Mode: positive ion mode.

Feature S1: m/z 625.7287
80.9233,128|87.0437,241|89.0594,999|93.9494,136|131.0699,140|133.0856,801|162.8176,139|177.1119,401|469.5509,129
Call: Fragments with one fitting formula: 131.0699 C6H11O3+, 89.0594 C4H9O2+, 87.0437 C4H7O2+. Retention 22 s. CE 35.

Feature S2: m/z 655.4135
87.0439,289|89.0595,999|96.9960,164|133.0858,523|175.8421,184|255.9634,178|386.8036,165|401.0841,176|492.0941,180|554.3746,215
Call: Fragments with one fitting formula: 89.0595 C4H9O2+, 87.0439 C4H7O2+. Retention 23 s. CE 35.

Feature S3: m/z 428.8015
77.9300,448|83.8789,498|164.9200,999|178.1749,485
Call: Reads as inorganic or metal-containing ion. Retention 26 s. CE 35.

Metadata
Mass spectrometer: Obitrap ID-X Tribrid
Method: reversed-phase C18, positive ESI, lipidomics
Run type: pooled QC
This injection: material: Bone
Study: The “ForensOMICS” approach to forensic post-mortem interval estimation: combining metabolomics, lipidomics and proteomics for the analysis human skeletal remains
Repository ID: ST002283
